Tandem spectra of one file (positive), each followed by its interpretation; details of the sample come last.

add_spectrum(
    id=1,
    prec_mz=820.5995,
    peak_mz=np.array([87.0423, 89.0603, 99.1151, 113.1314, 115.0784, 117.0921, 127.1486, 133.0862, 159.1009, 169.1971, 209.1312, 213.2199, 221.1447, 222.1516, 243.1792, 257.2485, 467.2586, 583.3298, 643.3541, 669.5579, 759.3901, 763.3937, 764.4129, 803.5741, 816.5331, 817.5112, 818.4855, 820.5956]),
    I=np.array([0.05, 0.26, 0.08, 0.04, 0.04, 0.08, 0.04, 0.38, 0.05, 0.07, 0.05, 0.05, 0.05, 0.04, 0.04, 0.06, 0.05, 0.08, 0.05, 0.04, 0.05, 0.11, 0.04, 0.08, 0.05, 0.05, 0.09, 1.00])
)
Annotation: Likely formula C40H82O15 ([M+NH4]+, ion C40H86NO15+). tR 391 s.

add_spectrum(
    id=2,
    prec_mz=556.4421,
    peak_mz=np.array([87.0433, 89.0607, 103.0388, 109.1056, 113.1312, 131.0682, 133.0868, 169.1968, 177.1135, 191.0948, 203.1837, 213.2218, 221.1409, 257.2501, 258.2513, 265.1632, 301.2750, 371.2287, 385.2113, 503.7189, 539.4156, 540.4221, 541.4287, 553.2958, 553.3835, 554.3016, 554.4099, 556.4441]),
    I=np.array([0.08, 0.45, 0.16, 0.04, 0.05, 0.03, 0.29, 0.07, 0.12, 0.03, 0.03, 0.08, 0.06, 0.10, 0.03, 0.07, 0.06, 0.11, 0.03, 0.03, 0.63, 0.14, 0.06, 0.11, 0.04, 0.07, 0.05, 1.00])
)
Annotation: Likely formula C28H58O9 ([M+NH4]+, ion C28H62NO9+). This scan alone may not settle the call. (p = 0.83). tR 397 s.
Candidates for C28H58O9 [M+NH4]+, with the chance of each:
  0.38 Octaethylene glycol monododecyl ether, CCCCCCCCCCCCOCCOCCOCCOCCOCCOCCOCCOCCO
  0.03 CCCCCCCCCCOCCOCCOCCOCCOCCOCCOCCOCCOCC
  0.59 none of these
Peak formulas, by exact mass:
  87.0433 C4H7O2+
  103.0388 C4H7O3+
  177.1135 C11H15NO+•
  213.2218 C14H29O+
  265.1632 C12H25O6+
  371.2287 C16H35O9+ (loss of C12H27N)
  539.4156 C28H59O9+ (loss of NH3)
  556.4441 C28H62NO9+ precursor

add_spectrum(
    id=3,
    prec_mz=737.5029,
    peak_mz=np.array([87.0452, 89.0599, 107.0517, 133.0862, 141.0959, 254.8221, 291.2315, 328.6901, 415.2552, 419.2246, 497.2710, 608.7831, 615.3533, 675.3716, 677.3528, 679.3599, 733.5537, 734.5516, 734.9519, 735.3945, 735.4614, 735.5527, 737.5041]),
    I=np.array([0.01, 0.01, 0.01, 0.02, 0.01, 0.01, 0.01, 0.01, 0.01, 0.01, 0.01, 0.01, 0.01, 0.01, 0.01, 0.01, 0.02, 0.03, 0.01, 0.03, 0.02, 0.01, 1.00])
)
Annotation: Best ion formula, uncertain: C36H74NaO13+. Another ion of the same compound would help confirm this. tR 393 s.

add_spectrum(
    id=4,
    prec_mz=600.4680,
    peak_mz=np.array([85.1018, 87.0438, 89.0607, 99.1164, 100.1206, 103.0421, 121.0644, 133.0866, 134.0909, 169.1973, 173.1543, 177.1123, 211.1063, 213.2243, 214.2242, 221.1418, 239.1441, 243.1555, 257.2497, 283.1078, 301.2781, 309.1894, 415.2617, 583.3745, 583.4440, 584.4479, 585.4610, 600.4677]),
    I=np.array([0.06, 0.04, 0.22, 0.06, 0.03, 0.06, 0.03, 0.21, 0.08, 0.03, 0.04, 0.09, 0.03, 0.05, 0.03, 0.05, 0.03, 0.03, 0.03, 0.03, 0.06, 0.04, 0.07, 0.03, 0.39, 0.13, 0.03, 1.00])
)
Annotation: Tentatively Polidocanol, CCCCCCCCCCCCOCCOCCOCCOCCOCCOCCOCCOCCOCCO or a related isomer (C30H62O10, [M+NH4]+). Likely class: Organooxygen compounds. (p = 0.58). tR 396 s.
Candidates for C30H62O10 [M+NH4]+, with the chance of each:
  0.58 Polidocanol, CCCCCCCCCCCCOCCOCCOCCOCCOCCOCCOCCOCCOCCO
  0.42 none of these
Peak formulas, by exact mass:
  85.1018 C6H13+
  87.0438 C4H7O2+
  99.1164 C7H15+
  121.0644 C8H9O+
  173.1543 C10H21O2+
  177.1123 C8H17O4+
  221.1418 C13H19NO2+•
  309.1894 C14H29O7+
  583.4440 C30H63O10+ (loss of NH3)
  600.4677 C30H66NO10+ precursor

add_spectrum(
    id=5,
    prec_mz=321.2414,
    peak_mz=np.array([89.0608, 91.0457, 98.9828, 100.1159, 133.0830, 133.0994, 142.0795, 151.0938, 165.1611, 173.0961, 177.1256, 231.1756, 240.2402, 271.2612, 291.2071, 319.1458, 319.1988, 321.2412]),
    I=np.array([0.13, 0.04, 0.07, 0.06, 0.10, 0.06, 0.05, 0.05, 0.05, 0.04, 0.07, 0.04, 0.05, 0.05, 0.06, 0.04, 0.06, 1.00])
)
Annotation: Best ion formula, uncertain: C20H33O3+. This scan alone may not settle the call. tR 399 s.

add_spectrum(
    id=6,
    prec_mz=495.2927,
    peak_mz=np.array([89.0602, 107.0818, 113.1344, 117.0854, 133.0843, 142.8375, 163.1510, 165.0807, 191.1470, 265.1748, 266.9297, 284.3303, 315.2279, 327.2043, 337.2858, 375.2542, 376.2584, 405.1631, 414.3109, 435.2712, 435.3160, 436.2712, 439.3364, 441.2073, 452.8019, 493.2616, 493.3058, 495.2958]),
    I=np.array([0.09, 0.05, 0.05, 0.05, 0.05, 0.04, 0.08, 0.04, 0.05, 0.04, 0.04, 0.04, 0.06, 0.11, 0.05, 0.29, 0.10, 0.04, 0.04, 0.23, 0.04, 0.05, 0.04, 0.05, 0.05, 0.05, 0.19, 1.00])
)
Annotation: Precursor loses C2H4O2 to 435.2712, C6H12O6 to 315.2279. Fragments with one fitting formula: 89.0602 C4H9O2+. tR 401 s.

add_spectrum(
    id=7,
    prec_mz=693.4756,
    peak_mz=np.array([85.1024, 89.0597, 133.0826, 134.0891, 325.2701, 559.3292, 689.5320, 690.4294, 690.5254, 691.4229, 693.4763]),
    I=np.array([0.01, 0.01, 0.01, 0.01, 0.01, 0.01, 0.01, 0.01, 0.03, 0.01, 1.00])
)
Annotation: Best ion formula, uncertain: C36H69O12+. This scan alone may not settle the call. tR 393 s.

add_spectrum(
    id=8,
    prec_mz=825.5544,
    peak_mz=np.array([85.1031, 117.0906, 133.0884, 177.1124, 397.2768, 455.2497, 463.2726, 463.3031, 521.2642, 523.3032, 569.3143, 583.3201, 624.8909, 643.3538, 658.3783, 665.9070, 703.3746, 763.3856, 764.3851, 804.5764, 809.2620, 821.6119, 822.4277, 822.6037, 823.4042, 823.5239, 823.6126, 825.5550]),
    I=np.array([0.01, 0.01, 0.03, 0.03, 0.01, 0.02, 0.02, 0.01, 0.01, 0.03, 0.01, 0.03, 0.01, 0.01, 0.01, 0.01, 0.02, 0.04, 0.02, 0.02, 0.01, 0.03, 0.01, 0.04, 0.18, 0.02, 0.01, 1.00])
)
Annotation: Best ion formula, uncertain: C40H82NaO15+. Another ion of the same compound would help confirm this. tR 390 s.

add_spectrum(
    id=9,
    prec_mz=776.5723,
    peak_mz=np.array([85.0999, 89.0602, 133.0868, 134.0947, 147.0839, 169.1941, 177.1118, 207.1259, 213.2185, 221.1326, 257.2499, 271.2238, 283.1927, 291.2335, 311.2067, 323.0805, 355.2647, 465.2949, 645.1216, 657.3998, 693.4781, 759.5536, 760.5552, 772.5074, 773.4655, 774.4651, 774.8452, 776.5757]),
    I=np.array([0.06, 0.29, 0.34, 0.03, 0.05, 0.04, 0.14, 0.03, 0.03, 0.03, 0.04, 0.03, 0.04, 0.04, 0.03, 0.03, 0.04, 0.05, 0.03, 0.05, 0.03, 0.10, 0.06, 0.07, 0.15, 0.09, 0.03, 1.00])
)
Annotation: Best ion formula, uncertain: C38H82NO14+. tR 393 s.

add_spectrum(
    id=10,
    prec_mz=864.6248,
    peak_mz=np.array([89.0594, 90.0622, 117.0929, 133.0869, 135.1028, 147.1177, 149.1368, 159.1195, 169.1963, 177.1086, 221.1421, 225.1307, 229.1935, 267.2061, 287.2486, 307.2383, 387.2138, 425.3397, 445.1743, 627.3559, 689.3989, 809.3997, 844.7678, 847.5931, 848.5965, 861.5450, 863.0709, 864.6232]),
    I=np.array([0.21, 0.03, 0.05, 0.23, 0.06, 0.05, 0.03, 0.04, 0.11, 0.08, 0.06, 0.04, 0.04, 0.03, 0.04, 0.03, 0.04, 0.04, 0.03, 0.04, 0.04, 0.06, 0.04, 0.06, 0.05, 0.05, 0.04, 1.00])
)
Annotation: Best ion formula, uncertain: C42H90NO16+. tR 391 s.

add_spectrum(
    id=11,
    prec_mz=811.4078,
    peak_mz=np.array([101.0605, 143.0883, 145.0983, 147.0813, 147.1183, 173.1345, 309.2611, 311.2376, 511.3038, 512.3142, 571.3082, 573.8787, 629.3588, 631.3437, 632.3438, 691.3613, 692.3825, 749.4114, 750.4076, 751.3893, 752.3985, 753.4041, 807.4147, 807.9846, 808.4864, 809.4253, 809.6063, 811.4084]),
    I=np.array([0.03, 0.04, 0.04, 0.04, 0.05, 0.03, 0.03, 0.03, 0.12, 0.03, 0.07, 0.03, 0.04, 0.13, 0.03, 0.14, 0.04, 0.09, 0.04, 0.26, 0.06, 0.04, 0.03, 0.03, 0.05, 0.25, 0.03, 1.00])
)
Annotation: Best ion formula, uncertain: C39H64NaO16+. (p = 0.59). tR 390 s.
Peak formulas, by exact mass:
  101.0605 C5H9O2+
  311.2376 C22H31O+
  511.3038 C29H44NaO6+
  631.3437 C33H52NaO10+ (loss of C6H12O6)
  691.3613 C35H56NaO12+ (loss of C4H8O4)
  749.4114 C38H62NaO13+ (loss of CH2O3)
  811.4084 C39H64NaO16+ precursor

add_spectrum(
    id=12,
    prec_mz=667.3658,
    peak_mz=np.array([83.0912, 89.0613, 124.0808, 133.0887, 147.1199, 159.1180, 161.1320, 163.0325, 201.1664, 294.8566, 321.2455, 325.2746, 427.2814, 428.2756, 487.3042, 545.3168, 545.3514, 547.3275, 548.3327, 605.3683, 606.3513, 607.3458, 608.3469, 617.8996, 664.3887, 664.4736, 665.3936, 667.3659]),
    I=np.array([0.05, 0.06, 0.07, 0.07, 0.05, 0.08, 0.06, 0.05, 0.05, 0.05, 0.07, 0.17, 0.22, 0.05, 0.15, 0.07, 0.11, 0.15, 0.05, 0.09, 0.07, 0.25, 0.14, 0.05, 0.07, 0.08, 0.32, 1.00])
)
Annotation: Precursor loses C2H4O2 to 607.3458, C6H12O6 to 487.3042. Fragments with one fitting formula: 161.1320 C12H17+. tR 401 s.

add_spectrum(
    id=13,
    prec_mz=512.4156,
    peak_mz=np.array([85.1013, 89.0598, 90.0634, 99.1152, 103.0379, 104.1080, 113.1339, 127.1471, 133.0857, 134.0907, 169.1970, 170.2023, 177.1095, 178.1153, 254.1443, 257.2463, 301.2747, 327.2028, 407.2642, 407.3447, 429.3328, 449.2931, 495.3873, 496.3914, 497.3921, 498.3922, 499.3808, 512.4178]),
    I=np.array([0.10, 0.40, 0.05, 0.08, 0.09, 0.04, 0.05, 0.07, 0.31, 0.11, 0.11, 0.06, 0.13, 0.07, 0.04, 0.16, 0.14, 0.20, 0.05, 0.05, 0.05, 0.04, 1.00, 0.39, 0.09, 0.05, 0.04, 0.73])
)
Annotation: Tentatively Dodecylheptaglycol, CCCCCCCCCCCCOCCOCCOCCOCCOCCOCCOCCO or a related isomer (C26H54O8, [M+NH4]+). Likely class: Organooxygen compounds. (p = 0.66). tR 397 s.
Candidates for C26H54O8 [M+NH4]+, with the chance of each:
  0.66 Dodecylheptaglycol, CCCCCCCCCCCCOCCOCCOCCOCCOCCOCCOCCO
  0.34 none of these
Peak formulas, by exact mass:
  85.1013 C6H13+
  89.0598 C4H9O2+
  103.0379 C4H7O3+
  127.1471 C9H19+
  257.2463 C16H33O2+
  327.2028 C14H31O8+ (loss of C12H27N)
  495.3873 C26H55O8+ (loss of NH3)
  512.4178 C26H58NO8+ precursor

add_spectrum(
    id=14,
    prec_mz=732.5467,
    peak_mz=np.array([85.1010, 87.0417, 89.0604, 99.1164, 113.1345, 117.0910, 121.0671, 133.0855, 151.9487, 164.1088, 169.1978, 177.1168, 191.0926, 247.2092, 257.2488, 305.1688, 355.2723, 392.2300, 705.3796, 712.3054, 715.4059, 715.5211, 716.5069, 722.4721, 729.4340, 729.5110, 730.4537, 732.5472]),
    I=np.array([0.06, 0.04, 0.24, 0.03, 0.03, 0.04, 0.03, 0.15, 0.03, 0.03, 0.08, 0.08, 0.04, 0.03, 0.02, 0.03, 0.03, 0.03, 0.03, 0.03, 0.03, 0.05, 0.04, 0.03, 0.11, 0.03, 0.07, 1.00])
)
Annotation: Likely formula C36H74O13 ([M+NH4]+, ion C36H78NO13+). tR 393 s.

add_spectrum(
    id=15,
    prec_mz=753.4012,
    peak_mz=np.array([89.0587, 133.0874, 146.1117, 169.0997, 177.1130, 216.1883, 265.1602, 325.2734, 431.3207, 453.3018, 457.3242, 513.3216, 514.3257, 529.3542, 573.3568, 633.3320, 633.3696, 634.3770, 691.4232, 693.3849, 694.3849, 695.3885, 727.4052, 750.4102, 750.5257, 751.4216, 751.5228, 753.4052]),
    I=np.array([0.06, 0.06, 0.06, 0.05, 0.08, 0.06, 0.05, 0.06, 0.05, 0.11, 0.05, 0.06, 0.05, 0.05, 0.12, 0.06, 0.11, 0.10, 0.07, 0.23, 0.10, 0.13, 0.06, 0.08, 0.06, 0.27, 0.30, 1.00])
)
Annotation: Fragments with one fitting formula: 89.0587 C4H9O2+. tR 402 s.

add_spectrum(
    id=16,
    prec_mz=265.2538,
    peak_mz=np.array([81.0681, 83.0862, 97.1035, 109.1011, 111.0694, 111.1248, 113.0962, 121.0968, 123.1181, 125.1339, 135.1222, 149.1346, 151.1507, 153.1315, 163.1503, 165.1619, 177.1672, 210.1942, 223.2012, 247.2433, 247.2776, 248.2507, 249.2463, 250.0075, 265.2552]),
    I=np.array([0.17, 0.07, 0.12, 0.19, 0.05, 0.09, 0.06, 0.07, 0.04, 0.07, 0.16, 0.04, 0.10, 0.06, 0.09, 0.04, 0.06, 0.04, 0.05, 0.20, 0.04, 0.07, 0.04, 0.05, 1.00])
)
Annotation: Precursor loses H2O to 247.2433. Fragments with one fitting formula: 113.0962 C7H13O+, 109.1011 C8H13+, 83.0862 C6H11+. tR 389 s.

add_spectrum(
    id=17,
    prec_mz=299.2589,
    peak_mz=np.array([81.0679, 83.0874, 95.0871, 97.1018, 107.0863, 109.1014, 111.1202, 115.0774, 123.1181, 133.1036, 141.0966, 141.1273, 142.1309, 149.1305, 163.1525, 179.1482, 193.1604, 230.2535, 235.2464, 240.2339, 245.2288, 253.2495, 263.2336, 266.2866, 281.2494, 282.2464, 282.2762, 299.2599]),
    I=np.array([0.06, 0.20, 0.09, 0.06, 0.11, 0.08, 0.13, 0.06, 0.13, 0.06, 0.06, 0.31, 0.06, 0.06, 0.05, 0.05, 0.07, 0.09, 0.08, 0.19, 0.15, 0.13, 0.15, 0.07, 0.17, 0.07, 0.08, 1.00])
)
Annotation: Fragments with one fitting formula: 141.1273 C9H17O+, 109.1014 C8H13+, 97.1018 C7H13+. tR 399 s.

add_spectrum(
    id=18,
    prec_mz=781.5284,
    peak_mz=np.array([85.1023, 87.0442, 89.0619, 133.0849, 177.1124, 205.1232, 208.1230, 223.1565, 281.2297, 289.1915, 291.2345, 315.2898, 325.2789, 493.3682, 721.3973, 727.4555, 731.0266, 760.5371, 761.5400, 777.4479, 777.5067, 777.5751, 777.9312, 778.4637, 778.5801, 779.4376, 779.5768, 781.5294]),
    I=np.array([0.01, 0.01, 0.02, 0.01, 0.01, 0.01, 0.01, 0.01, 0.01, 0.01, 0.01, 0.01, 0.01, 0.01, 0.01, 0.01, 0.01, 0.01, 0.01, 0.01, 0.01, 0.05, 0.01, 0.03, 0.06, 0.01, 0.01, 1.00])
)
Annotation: Best ion formula, uncertain: C38H78NaO14+. Another ion of the same compound would help confirm this. tR 391 s.

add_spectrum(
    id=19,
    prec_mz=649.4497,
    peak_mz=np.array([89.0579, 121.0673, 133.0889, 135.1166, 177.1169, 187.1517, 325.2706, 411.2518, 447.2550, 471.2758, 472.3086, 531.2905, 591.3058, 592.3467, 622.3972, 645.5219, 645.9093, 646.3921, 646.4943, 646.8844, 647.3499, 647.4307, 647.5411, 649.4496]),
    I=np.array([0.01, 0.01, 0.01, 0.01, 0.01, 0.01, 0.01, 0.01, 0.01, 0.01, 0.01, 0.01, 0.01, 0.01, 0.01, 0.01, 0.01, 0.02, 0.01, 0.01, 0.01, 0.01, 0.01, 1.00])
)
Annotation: Best ion formula, uncertain: C32H66NaO11+. This scan alone may not settle the call. tR 393 s.

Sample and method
Organism or sample type: Homo sapiens
Acquired on: maXis impact HD
This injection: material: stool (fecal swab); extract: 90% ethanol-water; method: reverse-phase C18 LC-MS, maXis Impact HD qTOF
Study: American Gut Phase 1 - Metabolomics
Tags: human, stool, fecal, metabolome
